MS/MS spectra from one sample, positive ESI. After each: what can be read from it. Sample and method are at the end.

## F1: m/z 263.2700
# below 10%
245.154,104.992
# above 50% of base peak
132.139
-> Best ion formula, uncertain: C14H35N2O2+. Estimated probability 0.74. Eluted at 14.2 min.
Peak formulas, by exact mass: 132.139: C7H18NO+ (C7H17NO lost)

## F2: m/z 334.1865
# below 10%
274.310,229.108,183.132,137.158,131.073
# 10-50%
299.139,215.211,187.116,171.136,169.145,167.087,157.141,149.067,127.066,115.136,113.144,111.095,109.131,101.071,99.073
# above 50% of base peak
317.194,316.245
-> Low-mass fragments fit 169.145 C8H17N4+, 101.071 C4H9N2O+. No formula scored well. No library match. Eluted at 13.3 min.

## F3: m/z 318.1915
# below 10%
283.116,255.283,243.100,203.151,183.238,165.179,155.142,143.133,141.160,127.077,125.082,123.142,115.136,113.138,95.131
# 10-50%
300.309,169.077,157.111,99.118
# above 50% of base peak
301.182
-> Ion formula C15H28NO6+; adduct and structure open. A better scan would help confirm this. Some main peaks are unassigned, so the spectrum may be mixed. Eluted at 14.3 min.

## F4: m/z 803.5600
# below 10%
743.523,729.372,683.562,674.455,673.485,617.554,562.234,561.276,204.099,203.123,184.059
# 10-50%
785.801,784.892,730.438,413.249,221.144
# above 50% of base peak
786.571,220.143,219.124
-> [M+NH4]+ of C48H69N3O6; best candidate, uncertain: Irganox 3114, CC(C)(C)c1cc(Cn2c(=O)n(Cc3cc(C(C)(C)C)c(O)c(C(C)(C)C)c3)c(=O)n(Cc3cc(C(C)(C)C)c(O)c(C(C)(C)C)c3)c2=O)cc(C(C)(C)C)c1O. The selected precursor is its M+2 isotope peak. Estimated probability 0.56. Eluted at 14.6 min.

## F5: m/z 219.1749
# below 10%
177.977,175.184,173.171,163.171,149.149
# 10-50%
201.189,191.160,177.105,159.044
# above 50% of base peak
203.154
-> Best ion formula, uncertain: C15H23O+. A better scan would help confirm this. Some main peaks are unassigned, so the spectrum may be mixed. Eluted at 14.4 min.

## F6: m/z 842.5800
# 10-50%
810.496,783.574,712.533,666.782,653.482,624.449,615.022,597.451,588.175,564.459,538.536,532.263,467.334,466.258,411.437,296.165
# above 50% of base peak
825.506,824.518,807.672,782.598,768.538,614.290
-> Best ion formula, uncertain: C50H76N5O6+. Another ion of the same compound would help confirm this. Eluted at 14.6 min.

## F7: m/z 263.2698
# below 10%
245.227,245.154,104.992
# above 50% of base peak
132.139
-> Best ion formula, uncertain: C14H35N2O2+. Estimated probability 0.74. Eluted at 13.3 min.
Peak formulas, by exact mass: 132.139: C7H18NO+ (C7H17NO lost)

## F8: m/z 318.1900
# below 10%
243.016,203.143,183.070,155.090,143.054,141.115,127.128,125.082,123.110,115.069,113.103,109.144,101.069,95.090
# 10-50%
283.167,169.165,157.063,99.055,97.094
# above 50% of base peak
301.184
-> Ion formula C15H28NO6+; adduct and structure open. A better scan would help confirm this. Some main peaks are unassigned, so the spectrum may be mixed. Eluted at 13.9 min.

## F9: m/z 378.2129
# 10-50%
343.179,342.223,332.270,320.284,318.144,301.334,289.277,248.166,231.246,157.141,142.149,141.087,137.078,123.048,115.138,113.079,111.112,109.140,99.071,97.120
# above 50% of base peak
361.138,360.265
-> Best ion formula, uncertain: C17H32NO8+. A better scan would help confirm this. Some main peaks are unassigned, so the spectrum may be mixed. Eluted at 13.3 min.

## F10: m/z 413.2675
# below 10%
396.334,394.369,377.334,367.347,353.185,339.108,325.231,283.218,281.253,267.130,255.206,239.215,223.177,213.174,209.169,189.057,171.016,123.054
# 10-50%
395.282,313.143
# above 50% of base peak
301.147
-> Best ion formula, uncertain: C24H38NaO4+. A better scan would help confirm this. Eluted at 14.3 min.

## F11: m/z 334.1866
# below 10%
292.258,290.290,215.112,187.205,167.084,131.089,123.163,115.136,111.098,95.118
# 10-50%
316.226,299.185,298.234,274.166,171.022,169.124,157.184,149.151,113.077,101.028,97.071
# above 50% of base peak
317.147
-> Precursor loses C2H4O2 to 274.166. No formula scored well. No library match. Eluted at 13.9 min.

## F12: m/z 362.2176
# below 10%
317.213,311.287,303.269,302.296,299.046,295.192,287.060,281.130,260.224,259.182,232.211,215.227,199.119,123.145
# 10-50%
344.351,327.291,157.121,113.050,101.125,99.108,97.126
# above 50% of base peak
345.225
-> Ion formula C17H32NO7+; adduct and structure open. A better scan would help confirm this. Some main peaks are unassigned, so the spectrum may be mixed. Eluted at 13.8 min.

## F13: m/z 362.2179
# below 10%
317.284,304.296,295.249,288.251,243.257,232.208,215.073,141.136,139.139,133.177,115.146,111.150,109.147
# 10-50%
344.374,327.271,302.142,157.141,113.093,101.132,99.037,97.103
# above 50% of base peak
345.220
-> Ion formula C17H32NO7+; adduct and structure open. A better scan would help confirm this. Some main peaks are unassigned, so the spectrum may be mixed. Eluted at 14.4 min.

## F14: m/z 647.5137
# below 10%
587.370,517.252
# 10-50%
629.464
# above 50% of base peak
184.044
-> Best ion formula, uncertain: C35H72N2O6P+. A better scan would help confirm this. Estimated probability 0.79. Eluted at 13.7 min.

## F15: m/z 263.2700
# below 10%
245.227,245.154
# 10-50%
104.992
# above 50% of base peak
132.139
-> Best ion formula, uncertain: C14H35N2O2+. Estimated probability 0.74. Eluted at 13.6 min.
Peak formulas, by exact mass: 132.139: C7H18NO+ (C7H17NO lost)

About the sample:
Mass spectrometer: LTQ Velos ETD
Method: LC-MS/MS lipidomics, positive mode
Run type: pooled QC
Dataset: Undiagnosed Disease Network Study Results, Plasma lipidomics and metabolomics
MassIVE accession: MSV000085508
